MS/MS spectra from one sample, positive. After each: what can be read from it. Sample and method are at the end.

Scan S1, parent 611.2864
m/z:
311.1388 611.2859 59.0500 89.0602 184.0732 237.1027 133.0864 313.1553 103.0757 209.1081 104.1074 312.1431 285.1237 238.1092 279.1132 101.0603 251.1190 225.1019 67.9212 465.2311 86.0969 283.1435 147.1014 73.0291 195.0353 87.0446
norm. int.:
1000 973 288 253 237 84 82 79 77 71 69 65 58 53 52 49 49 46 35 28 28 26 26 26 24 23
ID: Ion formula C35H39N4O6+; adduct and structure open. This scan alone may not settle the call. RT = 2.5 min

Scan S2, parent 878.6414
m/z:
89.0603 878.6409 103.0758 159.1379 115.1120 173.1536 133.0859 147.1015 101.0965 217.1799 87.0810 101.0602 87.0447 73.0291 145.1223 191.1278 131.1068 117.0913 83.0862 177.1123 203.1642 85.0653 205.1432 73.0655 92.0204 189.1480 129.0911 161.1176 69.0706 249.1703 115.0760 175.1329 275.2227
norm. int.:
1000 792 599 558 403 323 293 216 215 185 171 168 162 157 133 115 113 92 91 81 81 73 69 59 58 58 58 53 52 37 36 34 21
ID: Ion formula probably C43H92NO16+. RT = 2.6 min.
Peak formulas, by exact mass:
  m/z 69.0706 C5H9+
  m/z 73.0291 C3H5O2+
  m/z 73.0655 C4H9O+
  m/z 83.0862 C6H11+
  m/z 85.0653 C5H9O+
  m/z 87.0447 C4H7O2+
  m/z 87.0810 C5H11O+
  m/z 89.0603 C4H9O2+
  m/z 101.0602 C5H9O2+
  m/z 101.0965 C6H13O+
  m/z 103.0758 C5H11O2+
  m/z 115.1120 C7H15O+
  m/z 117.0913 C6H13O2+
  m/z 129.0911 C7H13O2+
  m/z 131.1068 C7H15O2+
  m/z 133.0859 C6H13O3+
  m/z 145.1223 C8H17O2+
  m/z 147.1015 C7H15O3+
  m/z 159.1379 C9H19O2+
  m/z 161.1176 C8H17O3+
  m/z 173.1536 C10H21O2+
  m/z 177.1123 C8H17O4+
  m/z 191.1278 C9H19O4+
  m/z 203.1642 C11H23O3+
  m/z 205.1432 C10H21O4+
  m/z 217.1799 C12H25O3+
  m/z 878.6409 precursor

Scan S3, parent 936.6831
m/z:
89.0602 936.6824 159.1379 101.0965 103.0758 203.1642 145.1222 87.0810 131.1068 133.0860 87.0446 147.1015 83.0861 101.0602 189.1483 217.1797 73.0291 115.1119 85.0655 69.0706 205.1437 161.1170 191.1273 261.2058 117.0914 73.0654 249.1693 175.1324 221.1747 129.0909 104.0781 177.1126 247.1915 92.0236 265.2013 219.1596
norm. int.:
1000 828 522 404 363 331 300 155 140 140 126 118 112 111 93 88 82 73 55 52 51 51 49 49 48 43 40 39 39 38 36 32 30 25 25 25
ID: Fragments with one fitting formula: 133.0860 C6H13O3+, 131.1068 C7H15O2+, 115.1119 C7H15O+, 103.0758 C5H11O2+, 101.0965 C6H13O+, 101.0602 C5H9O2+, 89.0602 C4H9O2+, 87.0810 C5H11O+, 87.0446 C4H7O2+, 85.0655 C5H9O+, 83.0861 C6H11+, 73.0291 C3H5O2+, 69.0706 C5H9+. Commonly read as 89.0602 (polyethylene glycol unit), though other structures fit. RT = 2.6 min

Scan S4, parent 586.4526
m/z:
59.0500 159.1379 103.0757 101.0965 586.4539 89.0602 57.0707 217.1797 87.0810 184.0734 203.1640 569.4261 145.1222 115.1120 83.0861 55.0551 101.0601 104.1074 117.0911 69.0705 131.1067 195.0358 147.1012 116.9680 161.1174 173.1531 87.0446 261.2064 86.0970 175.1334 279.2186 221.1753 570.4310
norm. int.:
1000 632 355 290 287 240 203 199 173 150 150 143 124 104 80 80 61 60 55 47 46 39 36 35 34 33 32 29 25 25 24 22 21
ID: Ion C29H64NO10+, likely [M+NH4]+ of C29H60O10; structure open. RT = 2.6 min.
Peak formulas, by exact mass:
  m/z 55.0551 C4H7+
  m/z 57.0707 C4H9+
  m/z 59.0500 C3H7O+
  m/z 69.0705 C5H9+
  m/z 83.0861 C6H11+
  m/z 87.0810 C5H11O+
  m/z 89.0602 C4H9O2+
  m/z 101.0601 C5H9O2+
  m/z 101.0965 C6H13O+
  m/z 103.0757 C5H11O2+
  m/z 115.1120 C7H15O+
  m/z 117.0911 C6H13O2+
  m/z 131.1067 C7H15O2+
  m/z 145.1222 C8H17O2+
  m/z 159.1379 C9H19O2+
  m/z 184.0734 C9H12O4+•
  m/z 203.1640 C11H23O3+
  m/z 217.1797 C12H25O3+
  m/z 569.4261 C29H61O10+ (NH3 lost)
  m/z 586.4539 precursor

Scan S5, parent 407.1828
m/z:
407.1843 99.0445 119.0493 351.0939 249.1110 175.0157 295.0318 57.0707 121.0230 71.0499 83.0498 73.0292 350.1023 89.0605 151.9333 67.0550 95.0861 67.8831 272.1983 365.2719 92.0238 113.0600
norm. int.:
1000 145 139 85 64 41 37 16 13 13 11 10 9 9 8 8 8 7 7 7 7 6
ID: Fragments with one fitting formula: 99.0445 C5H7O2+, 95.0861 C7H11+, 89.0605 C4H9O2+, 83.0498 C5H7O+, 73.0292 C3H5O2+, 71.0499 C4H7O+, 67.0550 C5H7+. RT = 2.6 min

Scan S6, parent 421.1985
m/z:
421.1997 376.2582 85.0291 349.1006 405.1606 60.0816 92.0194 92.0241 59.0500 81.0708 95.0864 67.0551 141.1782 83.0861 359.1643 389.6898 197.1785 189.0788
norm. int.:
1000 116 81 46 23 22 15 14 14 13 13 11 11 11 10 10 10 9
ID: Fragments with one fitting formula: 92.0241 C4H2N3+, 85.0291 C4H5O2+, 83.0861 C6H11+. Commonly read as 85.0291 (the acylcarnitine marker), though other structures fit. RT = 2.6 min

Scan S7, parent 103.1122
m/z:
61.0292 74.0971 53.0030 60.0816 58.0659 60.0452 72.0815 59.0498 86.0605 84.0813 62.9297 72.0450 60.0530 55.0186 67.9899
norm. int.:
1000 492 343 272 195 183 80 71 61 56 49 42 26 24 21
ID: Fragments with one fitting formula: 74.0971 C4H12N+, 72.0815 C4H10N+, 59.0498 C3H7O+. RT = 2.6 min

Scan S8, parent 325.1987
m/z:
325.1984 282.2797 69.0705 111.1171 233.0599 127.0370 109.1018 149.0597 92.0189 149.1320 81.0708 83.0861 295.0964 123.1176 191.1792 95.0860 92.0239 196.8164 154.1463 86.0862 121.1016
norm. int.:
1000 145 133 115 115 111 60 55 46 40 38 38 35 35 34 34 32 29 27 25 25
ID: Ion formula probably C16H30NaO5+. RT = 2.6 min.
Peak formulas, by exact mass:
  m/z 69.0705 C5H9+
  m/z 81.0708 C6H9+
  m/z 83.0861 C6H11+
  m/z 95.0860 C7H11+
  m/z 109.1018 C8H13+
  m/z 111.1171 C8H15+
  m/z 121.1016 C9H13+
  m/z 123.1176 C9H15+
  m/z 127.0370 C4H8NaO3+ (C12H22O2 lost)
  m/z 149.0597 C9H9O2+ (C7H21NaO3 lost)
  m/z 191.1792 C14H23+ (C2H7NaO5 lost)
  m/z 325.1984 precursor

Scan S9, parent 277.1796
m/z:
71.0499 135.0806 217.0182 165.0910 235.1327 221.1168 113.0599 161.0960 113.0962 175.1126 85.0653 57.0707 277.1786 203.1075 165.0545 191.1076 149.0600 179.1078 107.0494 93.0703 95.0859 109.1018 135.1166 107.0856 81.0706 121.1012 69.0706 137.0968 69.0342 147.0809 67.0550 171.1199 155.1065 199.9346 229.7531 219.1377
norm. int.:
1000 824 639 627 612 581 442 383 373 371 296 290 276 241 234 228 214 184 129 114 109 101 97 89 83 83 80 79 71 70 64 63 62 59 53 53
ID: Ion C17H25O3+, likely [M+H]+ of C17H24O3; structure open. RT = 2.6 min.
Peak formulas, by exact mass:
  m/z 57.0707 C4H9+
  m/z 67.0550 C5H7+
  m/z 69.0342 C4H5O+
  m/z 69.0706 C5H9+
  m/z 71.0499 C4H7O+
  m/z 81.0706 C6H9+ (C11H16O3 lost)
  m/z 85.0653 C5H9O+ (C12H16O2 lost)
  m/z 93.0703 C7H9+ (C10H16O3 lost)
  m/z 95.0859 C7H11+ (C10H14O3 lost)
  m/z 107.0494 C7H7O+ (C10H18O2 lost)
  m/z 107.0856 C8H11+ (C9H14O3 lost)
  m/z 109.1018 C8H13+ (C9H12O3 lost)
  m/z 113.0599 C6H9O2+ (C11H16O lost)
  m/z 113.0962 C7H13O+ (C10H12O2 lost)
  m/z 121.1012 C9H13+ (C8H12O3 lost)
  m/z 135.0806 C9H11O+ (C8H14O2 lost)
  m/z 135.1166 C10H15+ (C7H10O3 lost)
  m/z 137.0968 C9H13O+ (C8H12O2 lost)
  m/z 147.0809 C10H11O+ (C7H14O2 lost)
  m/z 149.0600 C9H9O2+ (C8H16O lost)
  m/z 155.1065 C9H15O2+ (C8H10O lost)
  m/z 161.0960 C11H13O+ (C6H12O2 lost)
  m/z 165.0545 C9H9O3+ (C8H16 lost)
  m/z 165.0910 C10H13O2+ (C7H12O lost)
  m/z 175.1126 C12H15O+ (C5H10O2 lost)
  m/z 179.1078 C11H15O2+ (C6H10O lost)
  m/z 191.1076 C12H15O2+ (C5H10O lost)
  m/z 203.1075 C13H15O2+ (C4H10O lost)
  m/z 235.1327 C14H19O3+ (C3H6 lost)
  m/z 277.1786 precursor

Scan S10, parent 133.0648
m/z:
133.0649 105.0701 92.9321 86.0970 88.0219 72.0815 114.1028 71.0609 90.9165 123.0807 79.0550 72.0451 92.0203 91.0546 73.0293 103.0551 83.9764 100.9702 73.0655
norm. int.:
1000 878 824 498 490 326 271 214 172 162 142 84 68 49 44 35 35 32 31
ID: Neutral losses: CO to 105.0701. Fragments with one fitting formula: 105.0701 C8H9+, 91.0546 C7H7+, 86.0970 C5H12N+, 79.0550 C6H7+, 72.0815 C4H10N+. Commonly read as 86.0970 (leucine or isoleucine immonium), though other structures fit. RT = 2.6 min

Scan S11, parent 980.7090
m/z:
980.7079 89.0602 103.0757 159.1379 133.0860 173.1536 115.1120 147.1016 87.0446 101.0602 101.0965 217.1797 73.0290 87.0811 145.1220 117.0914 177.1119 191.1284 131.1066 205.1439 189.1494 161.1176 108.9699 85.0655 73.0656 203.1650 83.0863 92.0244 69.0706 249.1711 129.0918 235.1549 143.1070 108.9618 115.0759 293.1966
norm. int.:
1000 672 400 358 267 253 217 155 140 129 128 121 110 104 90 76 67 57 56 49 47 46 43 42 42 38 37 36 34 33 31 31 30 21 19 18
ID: Fragments with one fitting formula: 161.1176 C8H17O3+, 147.1016 C7H15O3+, 133.0860 C6H13O3+, 117.0914 C6H13O2+, 115.1120 C7H15O+, 103.0757 C5H11O2+, 101.0965 C6H13O+, 101.0602 C5H9O2+, 92.0244 C4H2N3+, 89.0602 C4H9O2+, 87.0811 C5H11O+, 87.0446 C4H7O2+, 85.0655 C5H9O+, 83.0863 C6H11+, 73.0656 C4H9O+, 73.0290 C3H5O2+, 69.0706 C5H9+. Commonly read as 133.0860 (polyethylene glycol unit), 89.0602 (polyethylene glycol unit), though other structures fit. RT = 2.6 min

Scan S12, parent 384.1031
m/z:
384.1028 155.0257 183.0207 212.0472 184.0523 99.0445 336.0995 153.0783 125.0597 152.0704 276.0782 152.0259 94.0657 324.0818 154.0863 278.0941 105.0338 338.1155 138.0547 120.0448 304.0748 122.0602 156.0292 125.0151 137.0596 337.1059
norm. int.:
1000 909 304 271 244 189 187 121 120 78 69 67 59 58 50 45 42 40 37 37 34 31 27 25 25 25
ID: Ion C18H23ClNO4S+, likely [M+H]+ of C18H22ClNO4S; structure open. RT = 2.6 min.
Peak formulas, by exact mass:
  m/z 94.0657 C6H8N+
  m/z 99.0445 C5H7O2+
  m/z 105.0338 C7H5O+
  m/z 120.0448 C7H6NO+
  m/z 125.0597 C7H9O2+
  m/z 138.0547 C7H8NO2+
  m/z 152.0259 C8H7ClN+
  m/z 152.0704 C8H10NO2+
  m/z 153.0783 C8H11NO2+•
  m/z 154.0863 C8H12NO2+
  m/z 155.0257 C8H8ClO+
  m/z 183.0207 C9H8ClO2+
  m/z 184.0523 C9H11ClNO+
  m/z 212.0472 C10H11ClNO2+ (C8H12O2S lost)
  m/z 338.1155 C17H21ClNO4+ (CH2S lost)
  m/z 384.1028 precursor

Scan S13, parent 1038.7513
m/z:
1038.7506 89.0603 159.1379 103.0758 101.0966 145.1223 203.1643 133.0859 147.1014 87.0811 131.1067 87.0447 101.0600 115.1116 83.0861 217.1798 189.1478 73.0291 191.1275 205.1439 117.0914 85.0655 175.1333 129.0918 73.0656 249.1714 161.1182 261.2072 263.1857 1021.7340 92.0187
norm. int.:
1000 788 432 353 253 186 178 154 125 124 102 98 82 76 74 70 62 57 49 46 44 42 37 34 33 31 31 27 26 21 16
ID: Ion formula probably C51H108NO19+. RT = 2.6 min.
Peak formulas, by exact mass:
  m/z 73.0291 C3H5O2+
  m/z 73.0656 C4H9O+
  m/z 83.0861 C6H11+
  m/z 85.0655 C5H9O+
  m/z 87.0447 C4H7O2+
  m/z 87.0811 C5H11O+
  m/z 89.0603 C4H9O2+
  m/z 101.0600 C5H9O2+
  m/z 101.0966 C6H13O+
  m/z 103.0758 C5H11O2+
  m/z 115.1116 C7H15O+
  m/z 117.0914 C6H13O2+
  m/z 129.0918 C7H13O2+
  m/z 131.1067 C7H15O2+
  m/z 133.0859 C6H13O3+
  m/z 145.1223 C8H17O2+
  m/z 147.1014 C7H15O3+
  m/z 159.1379 C9H19O2+
  m/z 175.1333 C9H19O3+
  m/z 191.1275 C9H19O4+
  m/z 203.1643 C11H23O3+
  m/z 205.1439 C10H21O4+
  m/z 217.1798 C12H25O3+
  m/z 1038.7506 precursor

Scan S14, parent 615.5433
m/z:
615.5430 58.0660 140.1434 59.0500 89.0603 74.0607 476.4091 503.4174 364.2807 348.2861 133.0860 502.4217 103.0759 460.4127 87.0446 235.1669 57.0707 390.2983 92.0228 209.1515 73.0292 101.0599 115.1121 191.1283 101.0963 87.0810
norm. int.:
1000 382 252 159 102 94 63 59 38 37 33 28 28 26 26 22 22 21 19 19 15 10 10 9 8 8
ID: Fragments with one fitting formula: 140.1434 C9H18N+, 133.0860 C6H13O3+, 103.0759 C5H11O2+, 89.0603 C4H9O2+, 87.0446 C4H7O2+, 74.0607 C3H8NO+. Commonly read as 89.0603 (polyethylene glycol unit), though other structures fit. RT = 2.6 min

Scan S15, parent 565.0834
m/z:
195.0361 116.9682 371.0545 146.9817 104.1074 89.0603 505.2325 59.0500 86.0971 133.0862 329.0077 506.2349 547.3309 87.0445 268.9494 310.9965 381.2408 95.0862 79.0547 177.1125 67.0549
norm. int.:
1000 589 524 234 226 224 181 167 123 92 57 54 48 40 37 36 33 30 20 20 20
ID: Fragments with one fitting formula: 133.0862 C6H13O3+, 104.1074 C5H14NO+, 89.0603 C4H9O2+, 86.0971 C5H12N+. Commonly read as 104.1074 (choline), 89.0603 (polyethylene glycol unit), though other structures fit. RT = 2.6 min

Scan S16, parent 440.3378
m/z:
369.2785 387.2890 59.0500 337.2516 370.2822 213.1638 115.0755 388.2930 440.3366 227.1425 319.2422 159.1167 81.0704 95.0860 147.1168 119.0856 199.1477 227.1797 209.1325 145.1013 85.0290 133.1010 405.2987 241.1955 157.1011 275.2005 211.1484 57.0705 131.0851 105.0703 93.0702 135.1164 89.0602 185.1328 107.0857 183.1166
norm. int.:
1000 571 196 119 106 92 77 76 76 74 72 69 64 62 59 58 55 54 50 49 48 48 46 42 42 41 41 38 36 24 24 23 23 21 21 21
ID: Ion formula C25H46NO5+; adduct and structure open. RT = 2.6 min

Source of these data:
Organism: Homo sapiens
MS platform: Q-Exactive MS
Study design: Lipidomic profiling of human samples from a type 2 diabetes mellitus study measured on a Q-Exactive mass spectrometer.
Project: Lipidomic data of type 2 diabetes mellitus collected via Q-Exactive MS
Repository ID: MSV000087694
